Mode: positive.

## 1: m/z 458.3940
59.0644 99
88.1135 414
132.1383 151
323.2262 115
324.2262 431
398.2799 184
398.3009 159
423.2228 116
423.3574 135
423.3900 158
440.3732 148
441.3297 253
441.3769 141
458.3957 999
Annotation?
Precursor loses H2O + NH3 to 423.3574. Low-mass fragments fit 132.1383 C7H18NO+. It comes off at 3.7 min.

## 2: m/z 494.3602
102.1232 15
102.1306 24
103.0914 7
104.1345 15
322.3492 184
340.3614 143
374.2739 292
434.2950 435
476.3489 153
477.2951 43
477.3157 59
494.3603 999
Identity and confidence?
The ion is C25H53NO6P+. This scan alone may not settle the call. It comes off at 3.8 min.

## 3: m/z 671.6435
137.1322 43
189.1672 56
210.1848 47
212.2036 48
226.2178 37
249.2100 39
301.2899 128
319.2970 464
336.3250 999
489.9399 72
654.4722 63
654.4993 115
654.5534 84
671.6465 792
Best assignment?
Tentative composition C44H83N2O2+. This ion alone may not settle the call. (p = 0.64). It comes off at 3.8 min.
Annotated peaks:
  671.6465 precursor
  336.3250 C22H42NO+
  301.2899 C22H37+
  210.1848 C13H24NO+
  137.1322 C10H17+

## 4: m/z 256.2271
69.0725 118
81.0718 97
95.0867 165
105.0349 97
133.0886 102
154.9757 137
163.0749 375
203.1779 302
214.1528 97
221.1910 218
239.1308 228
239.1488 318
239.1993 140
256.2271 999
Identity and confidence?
Tentative composition C15H30NO2+. It comes off at 3.8 min.

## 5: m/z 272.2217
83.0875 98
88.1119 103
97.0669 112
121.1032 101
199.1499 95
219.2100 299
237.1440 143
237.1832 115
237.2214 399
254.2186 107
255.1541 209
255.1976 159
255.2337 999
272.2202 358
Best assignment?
Tentative composition C15H30NO3+. This ion alone may not settle the call. Much of the strong signal is not assigned to this ion. It comes off at 3.8 min.

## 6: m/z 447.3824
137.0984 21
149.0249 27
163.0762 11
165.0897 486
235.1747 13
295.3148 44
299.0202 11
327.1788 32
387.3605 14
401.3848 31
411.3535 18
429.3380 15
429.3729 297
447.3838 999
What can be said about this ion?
Tentative composition C29H51O3+. This scan alone may not settle the call. It comes off at 3.9 min.

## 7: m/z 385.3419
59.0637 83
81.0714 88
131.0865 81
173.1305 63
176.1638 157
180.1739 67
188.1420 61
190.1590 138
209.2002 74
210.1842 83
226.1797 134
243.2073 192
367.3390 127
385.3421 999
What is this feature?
Tentative composition C22H45N2O3+. This scan alone may not settle the call. (p = 0.78). It comes off at 4.0 min.
Annotated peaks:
  385.3421 precursor
  243.2073 C13H27N2O2+ (C9H18O lost)
  226.1797 C13H24NO2+ (C9H21NO lost)
  210.1842 C13H24NO+ (C9H21NO2 lost)
  209.2002 C13H25N2+ (C9H20O3 lost)
  190.1590 C13H20N+ (C9H25NO3 lost)
  188.1420 C13H18N+ (C9H27NO3 lost)
  180.1739 C12H22N+
  176.1638 C9H22NO2+
  131.0865 C10H11+

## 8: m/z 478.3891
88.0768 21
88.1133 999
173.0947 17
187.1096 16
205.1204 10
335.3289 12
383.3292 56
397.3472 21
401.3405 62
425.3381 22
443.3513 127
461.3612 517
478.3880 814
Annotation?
Tentative composition C29H52NO4+. It comes off at 4.1 min.

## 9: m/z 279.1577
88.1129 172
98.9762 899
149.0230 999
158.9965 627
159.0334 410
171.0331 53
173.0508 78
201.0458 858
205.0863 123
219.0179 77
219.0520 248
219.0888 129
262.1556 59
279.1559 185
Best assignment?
Reads as calcium adduct ion (CaC10H27N2O4+). (p = 0.73). It comes off at 4.1 min.

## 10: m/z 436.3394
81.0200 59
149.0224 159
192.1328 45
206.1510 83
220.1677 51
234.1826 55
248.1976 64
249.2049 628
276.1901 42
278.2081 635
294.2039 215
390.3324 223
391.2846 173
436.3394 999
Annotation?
Tentative composition C26H46NO4+. This scan alone may not settle the call. (p = 0.77). It comes off at 4.1 min.
Annotated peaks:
  436.3394 precursor
  391.2846 C24H39O4+ (C2H7N lost)
  249.2049 C13H29O4+ (C13H17N lost)
  149.0224 C8H5O3+

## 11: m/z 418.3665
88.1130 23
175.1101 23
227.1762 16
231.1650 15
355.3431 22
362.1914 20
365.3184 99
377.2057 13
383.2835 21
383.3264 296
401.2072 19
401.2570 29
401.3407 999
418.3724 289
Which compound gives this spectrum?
[M+NH4]+ of C27H44O2; best candidate, uncertain: 7-Oxocholesterol, CC(C)CCCC(C)C1CCC2C3C(=O)C=C4CC(O)CCC4(C)C3CCC12C. Likely class: Steroids and steroid derivatives. (p = 0.52). It comes off at 4.1 min.
Chance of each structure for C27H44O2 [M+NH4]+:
  7-Oxocholesterol, CC(C)CCCC(C)C1CCC2C3C(=O)C=C4CC(O)CCC4(C)C3CCC12C, p=0.52
  CC(C)CCCC(C)C1CCC2C3CC(O)C4=CC(=O)CCC4(C)C3CCC12C, p=0.11
  CC(C)CCCC(C)C1CCC2C3CCC45OC4C(=O)CCC5(C)C3CCC12C, p=0.06
  CC(C)CCCC(C)C1CCC2C3CC(O)=C4CC5OC5CC4(C)C3CCC12C, p=0.03
  not listed, p=0.28
Annotated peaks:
  418.3724 precursor
  401.3407 C27H45O2+ (NH3 lost)
  365.3184 C27H41+ (2 H2O + NH3 lost)

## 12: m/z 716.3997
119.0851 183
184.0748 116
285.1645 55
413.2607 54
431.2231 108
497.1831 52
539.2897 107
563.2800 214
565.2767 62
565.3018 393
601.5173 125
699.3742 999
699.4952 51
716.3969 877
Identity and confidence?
Precursor loses NH3 to 699.3742. Low-mass fragments fit 119.0851 C9H11+. It comes off at 4.2 min.

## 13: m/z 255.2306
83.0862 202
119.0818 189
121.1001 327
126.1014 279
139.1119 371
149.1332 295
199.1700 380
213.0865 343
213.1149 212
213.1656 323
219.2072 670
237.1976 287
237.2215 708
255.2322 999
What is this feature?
The ion is C16H31O2+. It comes off at 4.3 min.

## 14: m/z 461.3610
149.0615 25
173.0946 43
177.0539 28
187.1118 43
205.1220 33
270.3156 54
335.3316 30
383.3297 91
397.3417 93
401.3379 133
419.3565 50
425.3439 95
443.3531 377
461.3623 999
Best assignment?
Tentative composition C29H49O4+. (p = 0.82). It comes off at 4.3 min.
Annotated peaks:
  461.3623 precursor
  443.3531 C29H47O3+ (H2O lost)
  425.3439 C29H45O2+ (2 H2O lost)
  383.3297 C27H43O+ (C2H6O3 lost)
  335.3316 C23H43O+ (C6H6O3 lost)
  205.1220 C13H17O2+
  187.1118 C13H15O+
  177.0539 C10H9O3+

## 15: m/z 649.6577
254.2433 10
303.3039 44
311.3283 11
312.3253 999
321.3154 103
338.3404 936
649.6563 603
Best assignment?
Tentative composition C42H85N2O2+. (p = 0.62). It comes off at 4.4 min.
Annotated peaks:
  649.6563 precursor
  338.3404 C22H44NO+
  321.3154 C22H41O+
  312.3253 C20H42NO+
  303.3039 C22H39+

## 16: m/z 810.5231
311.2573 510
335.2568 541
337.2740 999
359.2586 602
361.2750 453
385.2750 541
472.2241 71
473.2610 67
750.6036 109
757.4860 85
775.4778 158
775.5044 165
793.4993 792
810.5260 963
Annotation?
Tentative composition C44H77NO10P+. It comes off at 4.4 min.
Annotated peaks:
  810.5260 precursor
  793.4993 C44H74O10P+ (NH3 lost)
  385.2750 C25H37O3+
  361.2750 C23H37O3+
  359.2586 C23H35O3+
  337.2740 C21H37O3+
  335.2568 C21H35O3+
  311.2573 C19H35O3+

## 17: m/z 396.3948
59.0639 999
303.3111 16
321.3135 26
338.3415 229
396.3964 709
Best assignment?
Tentative composition C24H50N3O+. This ion alone may not settle the call. Much of the strong signal is not assigned to this ion. It comes off at 4.4 min.

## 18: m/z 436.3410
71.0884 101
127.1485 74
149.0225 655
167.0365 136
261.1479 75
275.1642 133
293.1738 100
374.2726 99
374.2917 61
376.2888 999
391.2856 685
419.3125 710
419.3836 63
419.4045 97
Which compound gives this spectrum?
Tentative composition C26H46NO4+. This ion alone may not settle the call. (p = 0.87). It comes off at 4.6 min.
Annotated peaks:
  419.3125 C26H43O4+ (NH3 lost)
  391.2856 C24H39O4+ (C2H7N lost)
  293.1738 C17H25O4+ (C9H21N lost)
  149.0225 C8H5O3+
  127.1485 C9H19+

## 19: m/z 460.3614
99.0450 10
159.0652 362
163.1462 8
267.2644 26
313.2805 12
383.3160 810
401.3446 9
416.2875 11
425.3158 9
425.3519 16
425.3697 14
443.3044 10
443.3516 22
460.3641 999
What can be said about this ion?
Tentative composition C25H50NO6+. It comes off at 4.7 min.
Annotated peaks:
  460.3641 precursor
  383.3160 C23H43O4+ (C2H7NO2 lost)
  159.0652 C7H11O4+

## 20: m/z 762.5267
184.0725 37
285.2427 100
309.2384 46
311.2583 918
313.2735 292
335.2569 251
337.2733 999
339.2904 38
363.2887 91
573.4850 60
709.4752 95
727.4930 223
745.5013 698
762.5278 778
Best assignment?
Tentative composition C40H77NO10P+. It comes off at 4.7 min.
Annotated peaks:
  762.5278 precursor
  745.5013 C40H74O10P+ (NH3 lost)
  727.4930 C40H72O9P+ (H2O + NH3 lost)
  709.4752 C40H70O8P+ (2 H2O + NH3 lost)
  573.4850 C37H65O4+ (C3H12NO6P lost)
  363.2887 C23H39O3+
  337.2733 C21H37O3+
  335.2569 C21H35O3+
  313.2735 C19H37O3+
  311.2583 C19H35O3+
  285.2427 C17H33O3+

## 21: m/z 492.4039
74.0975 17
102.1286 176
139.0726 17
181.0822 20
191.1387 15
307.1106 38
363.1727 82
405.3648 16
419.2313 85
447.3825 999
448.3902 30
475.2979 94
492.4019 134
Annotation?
Precursor loses CH3NO to 447.3825. Formula candidates: C30H54NO4+ (score 0.58, explains 52%). Top candidate: [M+H]+ of C30H53NO4. Assuming C30H54NO4+: main product ions: 447.3825 C29H51O3+, 102.1286 C6H16N+. It comes off at 4.7 min.

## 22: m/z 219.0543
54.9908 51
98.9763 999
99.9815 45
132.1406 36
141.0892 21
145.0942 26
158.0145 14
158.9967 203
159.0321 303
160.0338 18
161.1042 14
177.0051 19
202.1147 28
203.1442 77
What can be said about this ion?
Likely metal adduct ion. (p = 0.60). It comes off at 4.7 min.

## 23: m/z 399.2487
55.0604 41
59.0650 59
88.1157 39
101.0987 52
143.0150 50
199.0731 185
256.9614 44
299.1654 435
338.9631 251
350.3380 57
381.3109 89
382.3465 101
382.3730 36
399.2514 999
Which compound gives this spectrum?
Tentative composition C18H40O7P+. It comes off at 4.8 min.

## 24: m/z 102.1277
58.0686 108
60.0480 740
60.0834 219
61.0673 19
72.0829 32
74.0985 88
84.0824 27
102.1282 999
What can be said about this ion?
Tentative composition C6H16N+. It comes off at 4.8 min.

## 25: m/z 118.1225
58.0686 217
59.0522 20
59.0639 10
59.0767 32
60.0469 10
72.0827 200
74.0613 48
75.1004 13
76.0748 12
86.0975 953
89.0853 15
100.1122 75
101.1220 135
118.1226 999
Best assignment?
Tentative composition C6H16NO+. This ion alone may not settle the call. It comes off at 4.8 min.

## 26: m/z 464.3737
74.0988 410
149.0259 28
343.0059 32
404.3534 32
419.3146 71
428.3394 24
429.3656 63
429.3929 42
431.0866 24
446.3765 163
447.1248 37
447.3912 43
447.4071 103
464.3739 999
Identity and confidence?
Tentative composition C28H50NO4+. This scan alone may not settle the call. It comes off at 4.8 min.

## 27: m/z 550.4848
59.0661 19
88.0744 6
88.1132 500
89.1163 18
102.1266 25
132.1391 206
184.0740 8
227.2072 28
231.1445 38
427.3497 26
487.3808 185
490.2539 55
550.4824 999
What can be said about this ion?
Low-mass fragments fit 132.1391 C7H18NO+, 102.1266 C6H16N+. It comes off at 4.8 min.

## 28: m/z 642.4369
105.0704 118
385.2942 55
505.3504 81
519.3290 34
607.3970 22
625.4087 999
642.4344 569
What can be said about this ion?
Tentative composition C38H60NO7+. (p = 0.51). It comes off at 4.9 min.
Chance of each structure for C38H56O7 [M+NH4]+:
  CCCCCCCCCCCCCCCC(=O)OCC(O)C1OC(c2ccc(C)cc2)OC2COC(c3ccc(C)cc3)OC21 (in silico), p=0.10
  not listed, p=0.90
Annotated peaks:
  642.4344 precursor
  625.4087 C38H57O7+ (NH3 lost)
  505.3504 C30H49O6+ (C8H11NO lost)
  385.2942 C22H41O5+
  105.0704 C8H9+

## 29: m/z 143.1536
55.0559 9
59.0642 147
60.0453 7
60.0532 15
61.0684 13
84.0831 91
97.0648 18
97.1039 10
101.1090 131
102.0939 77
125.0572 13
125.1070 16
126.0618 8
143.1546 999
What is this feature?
Tentative composition C8H19N2+. This spectrum alone may not be enough to confirm it. It comes off at 4.9 min.

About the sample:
Organism or sample type: Homo sapiens
Run details: strain: GSC 8-11; genotype: ACADM knockdown (shACADM4); material: cultured cells
Project: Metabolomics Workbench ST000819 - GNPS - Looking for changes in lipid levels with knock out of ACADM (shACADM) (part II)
